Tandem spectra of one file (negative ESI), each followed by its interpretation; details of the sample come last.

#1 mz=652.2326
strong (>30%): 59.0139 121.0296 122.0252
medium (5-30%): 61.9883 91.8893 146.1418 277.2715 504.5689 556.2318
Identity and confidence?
Fragments with one fitting formula: 146.1418 C5H16N5-, 59.0139 C2H3O2-. Collision energy 27.5.

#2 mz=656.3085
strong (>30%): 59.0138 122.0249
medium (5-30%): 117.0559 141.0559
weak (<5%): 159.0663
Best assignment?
Candidate ion formulas, none certain: C35H46NO11- 0.66; C36H50NO6S2- 0.12. The first would be C35H47NO11 as [M-H]-. Assuming C35H46NO11-: main product ions: 159.0663 C7H11O4-, 141.0559 C7H9O3-, 122.0249 C6H4NO2-, 117.0559 C5H9O3-, 59.0138 C2H3O2-. Collision energy 27.5.

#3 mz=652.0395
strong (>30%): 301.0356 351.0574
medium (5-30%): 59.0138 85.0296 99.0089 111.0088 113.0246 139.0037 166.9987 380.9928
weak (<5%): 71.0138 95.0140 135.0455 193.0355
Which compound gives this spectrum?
Fragments with one fitting formula: 113.0246 C5H5O3-, 111.0088 C5H3O3-, 99.0089 C4H3O3-, 85.0296 C4H5O2-, 59.0138 C2H3O2-. Candidate ion formulas, none certain: C18H23NO23P- 0.22. Collision energy 27.5.

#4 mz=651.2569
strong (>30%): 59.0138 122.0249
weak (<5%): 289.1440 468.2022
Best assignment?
Fragments with one fitting formula: 59.0138 C2H3O2-. Candidate ion formulas, none certain: C34H39N2O11- 0.13. Collision energy 27.5.

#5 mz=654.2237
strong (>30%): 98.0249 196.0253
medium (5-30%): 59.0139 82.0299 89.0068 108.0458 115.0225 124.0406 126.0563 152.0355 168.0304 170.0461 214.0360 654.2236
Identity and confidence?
Fragments with one fitting formula: 170.0461 C7H8NO4-, 126.0563 C6H8NO2-, 124.0406 C6H6NO2-, 108.0458 C6H6NO-, 98.0249 C4H4NO2-, 82.0299 C4H4NO-, 59.0139 C2H3O2-. Candidate ion formulas, none certain: C30H40NO13S- 0.12. Collision energy 27.5.

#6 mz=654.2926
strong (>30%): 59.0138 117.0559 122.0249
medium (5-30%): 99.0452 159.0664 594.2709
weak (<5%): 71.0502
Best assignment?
Candidate ion formulas, none certain: C35H44NO11- 0.72. The first would be C35H45NO11 as [M-H]-. Assuming C35H44NO11-: fragment formulas: 594.2709 C33H40NO9-, 159.0664 C7H11O4-, 122.0249 C6H4NO2-, 117.0559 C5H9O3-, 99.0452 C5H7O2-, 59.0138 C2H3O2-. Collision energy 27.5.

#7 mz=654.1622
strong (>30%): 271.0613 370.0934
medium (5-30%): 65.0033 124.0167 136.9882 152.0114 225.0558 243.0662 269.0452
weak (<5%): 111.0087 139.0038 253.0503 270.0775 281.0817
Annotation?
Candidate ion formulas, none certain: C35H28NO12- 0.69. The first would be C35H29NO12 as [M-H]-. Assuming C35H28NO12-: fragments: 370.0934 C19H16NO7-, 281.0817 C17H13O4-, 271.0613 C15H11O5-, 270.0775 C15H12NO4-, 269.0452 C15H9O5-, 253.0503 C15H9O4-, 243.0662 C14H11O4-, 225.0558 C14H9O3-, 111.0087 C5H3O3-, 65.0033 C4HO-. Collision energy 27.5.

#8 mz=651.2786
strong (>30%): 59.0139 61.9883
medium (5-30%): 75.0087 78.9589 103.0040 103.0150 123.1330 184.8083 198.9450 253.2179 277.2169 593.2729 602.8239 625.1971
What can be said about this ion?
Fragments with one fitting formula: 103.0040 C3H3O4-, 75.0087 C2H3O3-, 59.0139 C2H3O2-. Collision energy 27.5.

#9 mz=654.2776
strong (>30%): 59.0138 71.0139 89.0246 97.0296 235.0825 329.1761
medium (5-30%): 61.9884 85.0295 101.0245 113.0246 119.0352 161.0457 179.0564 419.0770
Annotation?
Best ion formula, uncertain: C31H44NO14-. Collision energy 27.5.
Assigned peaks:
  m/z 329.1761 C20H25O4-
  m/z 235.0825 C9H15O7-
  m/z 179.0564 C6H11O6-
  m/z 161.0457 C6H9O5-
  m/z 119.0352 C4H7O4-
  m/z 113.0246 C5H5O3-
  m/z 101.0245 C4H5O3-
  m/z 97.0296 C5H5O2-
  m/z 89.0246 C3H5O3-
  m/z 85.0295 C4H5O2-
  m/z 71.0139 C3H3O2-
  m/z 59.0138 C2H3O2-

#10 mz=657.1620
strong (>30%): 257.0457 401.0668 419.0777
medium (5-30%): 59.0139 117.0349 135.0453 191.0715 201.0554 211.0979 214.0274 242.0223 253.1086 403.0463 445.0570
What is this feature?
Ion C35H29O13-, likely [M-H]- of C35H30O13; structure open. Collision energy 27.5.
Assigned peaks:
  m/z 445.0570 C24H13O9-
  m/z 419.0777 C23H15O8-
  m/z 401.0668 C23H13O7-
  m/z 257.0457 C14H9O5-
  m/z 253.1086 C13H17O5-
  m/z 211.0979 C11H15O4-
  m/z 201.0554 C12H9O3-
  m/z 191.0715 C11H11O3-
  m/z 135.0453 C8H7O2-
  m/z 117.0349 C8H5O-
  m/z 59.0139 C2H3O2-

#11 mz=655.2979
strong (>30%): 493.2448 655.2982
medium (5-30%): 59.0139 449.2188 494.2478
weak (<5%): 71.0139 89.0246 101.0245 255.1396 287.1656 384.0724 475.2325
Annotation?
Ion C32H47O14-, likely [M-H]- of C32H48O14; structure open. Collision energy 27.5.
Assigned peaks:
  m/z 655.2982 C32H47O14- (precursor)
  m/z 493.2448 C26H37O9-
  m/z 449.2188 C24H33O8-
  m/z 287.1656 C18H23O3-
  m/z 71.0139 C3H3O2-
  m/z 59.0139 C2H3O2-

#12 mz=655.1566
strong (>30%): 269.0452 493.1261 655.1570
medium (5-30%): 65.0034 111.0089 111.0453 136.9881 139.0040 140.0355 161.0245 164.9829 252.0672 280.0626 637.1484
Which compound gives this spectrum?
Neutral losses: H2O to 637.1484. Fragments with one fitting formula: 140.0355 C6H6NO3-, 111.0453 C6H7O2-, 111.0089 C5H3O3-. Candidate ion formulas, none certain: C34H27N2O12- 0.38. Collision energy 27.5.

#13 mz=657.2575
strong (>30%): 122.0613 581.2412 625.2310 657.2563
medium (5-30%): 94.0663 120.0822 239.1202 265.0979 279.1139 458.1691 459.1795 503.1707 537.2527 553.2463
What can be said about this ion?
Neutral losses: CH4O to 625.2310. Fragments with one fitting formula: 122.0613 C7H8NO-, 120.0822 C8H10N-, 94.0663 C6H8N-. Collision energy 27.5.

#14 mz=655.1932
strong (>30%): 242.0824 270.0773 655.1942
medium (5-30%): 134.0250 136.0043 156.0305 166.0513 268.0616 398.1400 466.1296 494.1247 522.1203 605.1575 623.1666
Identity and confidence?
Fragments with one fitting formula: 156.0305 C6H6NO4-. Candidate ion formulas, none certain: C35H31N2O11- 0.32. Collision energy 27.5.

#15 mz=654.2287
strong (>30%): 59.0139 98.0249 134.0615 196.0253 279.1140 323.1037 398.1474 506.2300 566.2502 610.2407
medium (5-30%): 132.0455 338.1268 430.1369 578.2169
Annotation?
Neutral losses: CO2 to 610.2407. Fragments with one fitting formula: 98.0249 C4H4NO2-, 59.0139 C2H3O2-. Collision energy 27.5.

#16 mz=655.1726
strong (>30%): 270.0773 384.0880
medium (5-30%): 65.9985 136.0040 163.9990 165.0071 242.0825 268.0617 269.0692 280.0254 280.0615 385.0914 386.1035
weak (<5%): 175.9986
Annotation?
Candidate ion formulas, none certain: C38H27N2O9- 0.20. Collision energy 27.5.

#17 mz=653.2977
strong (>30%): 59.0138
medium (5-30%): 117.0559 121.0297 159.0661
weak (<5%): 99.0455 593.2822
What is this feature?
Fragments with one fitting formula: 117.0559 C5H9O3-, 59.0138 C2H3O2-. Collision energy 27.5.

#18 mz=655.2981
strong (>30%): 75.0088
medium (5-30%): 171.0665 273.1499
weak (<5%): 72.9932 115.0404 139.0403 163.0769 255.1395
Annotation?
Best ion formula, uncertain: C32H47O14-. Collision energy 27.5.
Assigned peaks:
  m/z 273.1499 C17H21O3-
  m/z 171.0665 C8H11O4-
  m/z 163.0769 C10H11O2-
  m/z 139.0403 C7H7O3-
  m/z 75.0088 C2H3O3-
  m/z 72.9932 C2HO3-

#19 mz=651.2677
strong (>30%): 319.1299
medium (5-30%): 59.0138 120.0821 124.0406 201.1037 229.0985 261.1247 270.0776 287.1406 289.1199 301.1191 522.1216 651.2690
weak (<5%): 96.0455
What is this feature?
Fragments with one fitting formula: 124.0406 C6H6NO2-, 120.0821 C8H10N-, 59.0138 C2H3O2-. Candidate ion formulas, none certain: C33H39N4O10- 0.15. Collision energy 27.5.

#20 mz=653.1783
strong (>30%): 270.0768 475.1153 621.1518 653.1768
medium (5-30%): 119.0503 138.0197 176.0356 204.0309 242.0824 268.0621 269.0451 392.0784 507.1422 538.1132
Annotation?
Neutral losses: CH4O to 621.1518. Candidate ion formulas, none certain: C35H29N2O11- 0.34. Collision energy 27.5.

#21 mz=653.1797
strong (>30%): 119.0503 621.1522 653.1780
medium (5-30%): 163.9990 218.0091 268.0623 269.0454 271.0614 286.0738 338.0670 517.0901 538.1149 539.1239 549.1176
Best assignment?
Unknown. Collision energy 27.5.

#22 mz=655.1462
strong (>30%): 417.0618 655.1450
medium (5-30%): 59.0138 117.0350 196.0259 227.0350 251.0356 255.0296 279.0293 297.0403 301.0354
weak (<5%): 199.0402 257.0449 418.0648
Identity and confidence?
Best ion formula, uncertain: C35H27O13-. Collision energy 27.5.
Assigned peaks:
  m/z 655.1450 C35H27O13- (precursor)
  m/z 417.0618 C23H13O8-
  m/z 301.0354 C15H9O7-
  m/z 297.0403 C16H9O6-
  m/z 227.0350 C13H7O4-
  m/z 117.0350 C8H5O-
  m/z 59.0138 C2H3O2-

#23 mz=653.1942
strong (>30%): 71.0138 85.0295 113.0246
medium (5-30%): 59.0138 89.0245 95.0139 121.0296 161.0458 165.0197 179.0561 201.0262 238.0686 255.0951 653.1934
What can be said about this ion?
Ion C26H37O19-, likely [M-H]- of C26H38O19; structure open. Collision energy 27.5.
Assigned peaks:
  m/z 653.1934 C26H37O19- (precursor)
  m/z 201.0262 C4H9O9-
  m/z 179.0561 C6H11O6-
  m/z 165.0197 C8H5O4-
  m/z 161.0458 C6H9O5-
  m/z 121.0296 C7H5O2-
  m/z 113.0246 C5H5O3-
  m/z 95.0139 C5H3O2-
  m/z 89.0245 C3H5O3-
  m/z 85.0295 C4H5O2-
  m/z 71.0138 C3H3O2-
  m/z 59.0138 C2H3O2-

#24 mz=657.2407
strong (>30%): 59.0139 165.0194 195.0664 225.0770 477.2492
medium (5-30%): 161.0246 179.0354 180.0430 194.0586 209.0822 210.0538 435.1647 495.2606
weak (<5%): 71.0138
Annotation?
[M+CH3COO]- of C28H38O14; a weak lead is COc1cc(C=CCO)cc(OC)c1OC(CO)C(O)c1cc(OC)c(OC2OC(CO)C(O)C(O)C2O)c(OC)c1 or something close to it. Collision energy 27.5.
Assigned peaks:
  m/z 495.2606 C26H39O9-
  m/z 477.2492 C26H37O8-
  m/z 225.0770 C11H13O5-
  m/z 209.0822 C11H13O4-
  m/z 195.0664 C10H11O4-
  m/z 180.0430 C9H8O4-•
  m/z 179.0354 C9H7O4-
  m/z 165.0194 C8H5O4-
  m/z 161.0246 C9H5O3-
  m/z 71.0138 C3H3O2-
  m/z 59.0139 C2H3O2-
Candidates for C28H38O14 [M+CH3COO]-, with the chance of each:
  19% COc1cc(C=CCO)cc(OC)c1OC(CO)C(O)c1cc(OC)c(OC2OC(CO)C(O)C(O)C2O)c(OC)c1
  81% not listed

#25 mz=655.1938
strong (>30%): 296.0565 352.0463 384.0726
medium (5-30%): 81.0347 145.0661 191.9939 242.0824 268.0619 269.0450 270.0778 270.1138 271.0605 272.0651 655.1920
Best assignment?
Fragments with one fitting formula: 81.0347 C5H5O-. Candidate ion formulas, none certain: C35H31N2O11- 0.36. Collision energy 27.5.

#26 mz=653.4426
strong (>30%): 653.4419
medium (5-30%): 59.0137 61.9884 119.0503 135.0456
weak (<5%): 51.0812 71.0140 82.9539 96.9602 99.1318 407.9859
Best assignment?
Fragments with one fitting formula: 71.0140 C3H3O2-, 59.0137 C2H3O2-. Collision energy 27.5.

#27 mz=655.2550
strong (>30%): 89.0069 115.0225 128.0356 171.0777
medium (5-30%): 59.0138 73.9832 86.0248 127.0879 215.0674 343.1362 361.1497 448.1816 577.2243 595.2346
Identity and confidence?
Neutral losses: C2H4O2 to 595.2346. Fragments with one fitting formula: 171.0777 C7H11N2O3-, 128.0356 C5H6NO3-, 127.0879 C6H11N2O-, 86.0248 C3H4NO2-, 59.0138 C2H3O2-. Collision energy 27.5.

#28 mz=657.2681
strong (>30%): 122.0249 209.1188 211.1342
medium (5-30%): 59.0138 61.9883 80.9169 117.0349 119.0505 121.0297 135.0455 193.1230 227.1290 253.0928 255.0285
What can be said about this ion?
Fragments with one fitting formula: 59.0138 C2H3O2-. Collision energy 27.5.

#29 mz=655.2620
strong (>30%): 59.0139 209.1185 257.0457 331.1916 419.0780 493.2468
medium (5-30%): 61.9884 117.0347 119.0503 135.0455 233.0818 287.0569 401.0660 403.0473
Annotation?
Fragments with one fitting formula: 59.0139 C2H3O2-. Candidate ion formulas, none certain: C32H39N4O11- 0.12. Collision energy 27.5.

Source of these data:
Source given for the study: Scutellaria barbata
Acquired on: Q Exactive
Title: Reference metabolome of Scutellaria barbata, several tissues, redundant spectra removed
